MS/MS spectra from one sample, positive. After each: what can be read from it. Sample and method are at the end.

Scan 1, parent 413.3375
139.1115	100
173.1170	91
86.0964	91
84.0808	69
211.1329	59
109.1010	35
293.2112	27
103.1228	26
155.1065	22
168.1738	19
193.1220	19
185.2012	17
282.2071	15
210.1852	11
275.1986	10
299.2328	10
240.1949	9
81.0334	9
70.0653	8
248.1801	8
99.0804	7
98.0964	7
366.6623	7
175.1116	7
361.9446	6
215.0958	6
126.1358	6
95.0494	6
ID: Ranked ion formulas (unconfirmed): C23H45N2O4+, score 0.76. If right, neutral C23H44N2O4, [M+H]+. Assuming C23H45N2O4+: main product ions: 299.2328 C16H31N2O3+, 282.2071 C16H28NO3+, 240.1949 C14H26NO2+, 211.1329 C12H19O3+, 210.1852 C13H24NO+, 193.1220 C12H17O2+, 185.2012 C11H25N2+, 175.1116 C12H15O+, 173.1170 C9H17O3+, 168.1738 C11H22N+, 155.1065 C9H15O2+, 139.1115 C9H15O+, 109.1010 C8H13+, 103.1228 C5H15N2+, 99.0804 C6H11O+, 98.0964 C6H12N+, 95.0494 C6H7O+, 86.0964 C5H12N+, 84.0808 C5H10N+, 81.0334 C5H5O+, 70.0653 C4H8N+. It comes off at 3.7 min.

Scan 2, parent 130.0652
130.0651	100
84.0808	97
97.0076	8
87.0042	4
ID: The ion is C9H8N+. This scan alone may not settle the call. It comes off at 3.9 min.

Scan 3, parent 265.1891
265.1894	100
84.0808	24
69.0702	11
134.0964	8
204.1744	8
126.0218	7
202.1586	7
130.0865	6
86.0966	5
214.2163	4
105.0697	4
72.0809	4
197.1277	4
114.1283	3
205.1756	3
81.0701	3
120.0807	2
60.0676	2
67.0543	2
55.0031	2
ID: Neutral losses: C5H8 to 197.1277. Low-mass fragments fit 134.0964 C9H12N+, 130.0865 C6H12NO2+, 120.0807 C8H10N+, 105.0697 C8H9+, 86.0966 C5H12N+, 84.0808 C5H10N+, 81.0701 C6H9+, 72.0809 C4H10N+, 69.0702 C5H9+, 67.0543 C5H7+. Possible markers: 86.0966 (leucine or isoleucine immonium), 84.0808 (lysine or pipecolate immonium). It comes off at 3.9 min.

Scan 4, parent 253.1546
105.0697	100	C8H9+ loss of C5H12N2O3
183.1488	24	C10H19N2O+ loss of C3H2O2
84.0808	22	C5H10N+ loss of C8H11NO3
235.2177	20
86.0966	10	C5H12N+ loss of C8H9NO3
183.0952	10
188.0578	8
ID: Best ion formula, uncertain: C13H21N2O3+. It comes off at 3.9 min.

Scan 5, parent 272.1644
84.0808	100	C5H10N+ loss of C12H12O2
130.0651	99	C9H8N+ loss of C8H14O2
155.0634	48
272.1609	45
86.0963	28	C5H12N+ loss of C12H10O2
158.0600	16	C10H8NO+ loss of C7H14O
254.1550	15
160.0753	13	C10H10NO+ loss of C7H12O
70.0653	13	C4H8N+
211.1876	11
189.0481	10
245.2133	9
128.0706	9	C6H10NO2+ loss of C11H12
82.0651	7	C5H8N+ loss of C12H14O2
84.0288	7
85.0842	7
97.0436	6
ID: Likely formula C17H21NO2 ([M+H]+, ion C17H22NO2+). It comes off at 3.6 min.

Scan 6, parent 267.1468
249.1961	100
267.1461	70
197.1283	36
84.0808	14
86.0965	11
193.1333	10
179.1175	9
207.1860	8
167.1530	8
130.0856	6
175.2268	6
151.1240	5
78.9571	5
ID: The ion is C12H24KN2O2+. Another ion of the same compound would help confirm this. It comes off at 3.5 min.

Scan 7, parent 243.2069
225.1021	100
86.0964	71	C5H12N+ loss of C8H15NO2
142.1225	46	C8H16NO+ loss of C5H11NO
74.0966	38	C4H12N+ loss of C9H15NO2
170.0962	29
105.0700	27	C8H9+ loss of C5H18N2O2
144.0807	21
142.0652	18
84.0808	17	C5H10N+ loss of C8H17NO2
170.1172	15	C9H16NO2+ loss of C4H11N
183.0914	12
226.1808	11	C13H24NO2+ loss of NH3
197.1073	10
198.2218	10
130.0650	9
182.0961	7
180.0807	6
198.0907	6
57.0703	5	C4H9+ loss of C9H18N2O2
243.2064	5	precursor
184.2057	5	C12H26N+ loss of CHNO2
159.0924	4
226.2178	4
158.0604	4
118.8555	3
ID: Best ion formula, uncertain: C13H27N2O2+. Another ion of the same compound would help confirm this. It comes off at 3.9 min.

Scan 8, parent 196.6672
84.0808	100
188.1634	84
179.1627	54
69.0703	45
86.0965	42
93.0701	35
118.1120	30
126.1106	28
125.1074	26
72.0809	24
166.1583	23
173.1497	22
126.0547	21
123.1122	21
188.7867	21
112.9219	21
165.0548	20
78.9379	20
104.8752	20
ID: Unassigned. It comes off at 3.6 min.

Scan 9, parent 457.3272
84.0808	100	C5H10N+
139.1117	78	C9H15O+
173.1167	56	C9H17O3+
130.0863	52	C6H12NO2+
211.1328	37	C12H19O3+
128.0704	28	C6H10NO2+
293.2110	27	C18H29O3+ loss of C6H16N2O3
155.1067	24	C9H15O2+
229.1906	20	C12H25N2O2+
109.1011	20	C8H13+
343.2227	17	C17H31N2O5+ loss of C7H14O
147.1129	15	C6H15N2O2+
193.1226	12	C12H17O2+
271.2014	12	C14H27N2O3+ loss of C10H18O3
83.0856	11	C6H11+
86.0966	11	C5H12N+
67.0546	10	C5H7+
311.2199	10
128.1063	10	C7H14NO+
81.0335	8	C5H5O+
82.0652	8	C5H8N+
71.0856	8	C5H11+
129.1019	7	C6H13N2O+
110.0964	7	C7H12N+
208.1699	7	C13H22NO+
275.2002	7
70.0654	7	C4H8N+
81.0702	6	C6H9+
ID: Likely formula C24H44N2O6 ([M+H]+, ion C24H45N2O6+). It comes off at 3.8 min.

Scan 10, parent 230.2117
170.1902	100	C11H24N+ loss of C2H4O2
230.2117	73	precursor
207.0332	17
84.0807	17	C5H10N+ loss of C8H18O2
160.0949	14
114.1277	13	C7H16N+ loss of C6H12O2
184.2055	13	C12H26N+ loss of CH2O2
127.0322	10
56.9653	8
225.0418	8
88.1120	7	C5H14N+ loss of C8H14O2
159.0918	7
86.0964	6	C5H12N+ loss of C8H16O2
55.0547	6	C4H7+ loss of C9H21NO2
133.0839	5
176.1465	4
71.0859	4
67.0548	3
55.9631	3
ID: Likely formula C13H27NO2 ([M+H]+, ion C13H28NO2+). Class: Carboxylic acids and derivatives. It comes off at 3.7 min.

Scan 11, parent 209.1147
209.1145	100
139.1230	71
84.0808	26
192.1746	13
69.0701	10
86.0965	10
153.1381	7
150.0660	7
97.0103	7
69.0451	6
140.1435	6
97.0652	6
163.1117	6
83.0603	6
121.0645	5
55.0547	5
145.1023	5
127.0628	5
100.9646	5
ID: Low-mass fragments fit 139.1230 C8H15N2+, 97.0652 C6H9O+, 86.0965 C5H12N+, 84.0808 C5H10N+, 69.0701 C5H9+, 55.0547 C4H7+. Possible markers: 84.0808 (lysine or pipecolate immonium). It comes off at 3.8 min.

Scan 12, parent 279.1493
134.0963	100	C9H12N+ loss of C9H7NO
105.0699	50	C8H9+ loss of C10H10N2O
261.1379	31	C18H17N2+ loss of H2O
84.0808	28	C5H10N+ loss of C13H9NO
279.1472	19	precursor
81.0700	19	C6H9+ loss of C12H10N2O
95.0853	15	C7H11+ loss of C11H8N2O
218.1904	14
149.0233	11
148.1119	11	C10H14N+ loss of C8H5NO
109.1010	10	C8H13+ loss of C10H6N2O
130.0862	9
216.1744	9
144.0806	9	C10H10N+ loss of C8H9NO
67.0545	8	C5H7+
130.0654	7	C9H8N+ loss of C9H11NO
86.0965	7	C5H12N+ loss of C13H7NO
120.0805	6	C8H10N+ loss of C10H9NO
80.0498	6	C5H6N+ loss of C13H13NO
234.1864	5
91.0540	5	C7H7+ loss of C11H12N2O
70.0654	4	C4H8N+
55.0548	4	C4H7+
262.1793	4
121.1005	4
150.9176	4
194.1541	4
ID: [M+H]+ of C18H18N2O; best candidate, uncertain: 1-(1H-indol-3-yl)-2-(2-phenylethylamino)ethanone, O=C(CNCCc1ccccc1)c1c[nH]c2ccccc12. It comes off at 3.8 min.
Candidates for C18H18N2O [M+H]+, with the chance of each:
  1-(1H-indol-3-yl)-2-(2-phenylethylamino)ethanone, O=C(CNCCc1ccccc1)c1c[nH]c2ccccc12 (67%)
  not listed (33%)

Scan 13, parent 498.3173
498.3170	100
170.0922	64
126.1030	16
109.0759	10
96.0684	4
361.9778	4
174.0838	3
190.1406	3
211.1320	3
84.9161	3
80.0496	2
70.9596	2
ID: Low-mass fragments fit 170.0922 C7H12N3O2+, 126.1030 C6H12N3+, 109.0759 C6H9N2+. Ranked ion formulas (unconfirmed): C25H44N3O7+, score 0.23. It comes off at 3.7 min.

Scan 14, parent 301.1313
301.1308	100	precursor
84.0810	41	C5H10N+
284.1639	24
144.0807	17	C10H10N+ loss of C8H8NNaO
86.0965	13	C5H12N+
130.0863	7
184.1702	7
70.0655	6	C4H8N+
214.0574	6
120.0803	6	C8H10N+ loss of C10H8NNaO
187.0856	6	C11H11N2O+ loss of C7H7Na
77.0799	5
ID: [M+Na]+ of C18H18N2O; best candidate, uncertain: 1-(1H-indol-3-yl)-2-(2-phenylethylamino)ethanone, O=C(CNCCc1ccccc1)c1c[nH]c2ccccc12. Another ion of the same compound would help confirm this. It comes off at 3.7 min.

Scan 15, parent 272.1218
272.1214	100	precursor
130.0651	44	C9H8N+ loss of H11N2NaO5
84.0808	30	C5H10N+ loss of C4H9N2NaO5
155.0636	15
189.0479	4	C4H10N2NaO5+ loss of C5H9N
158.0602	4
254.1544	4
128.0529	3
70.0653	2	C4H8N+
86.0964	2	C5H12N+ loss of C4H7N2NaO5
156.0680	2
255.0957	2
100.1121	1
ID: Best ion formula, uncertain: C9H19N3NaO5+. Another ion of the same compound would help confirm this. It comes off at 3.6 min.

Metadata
Source given for the study: environmental samples
Acquired on: Q Exactive
Method: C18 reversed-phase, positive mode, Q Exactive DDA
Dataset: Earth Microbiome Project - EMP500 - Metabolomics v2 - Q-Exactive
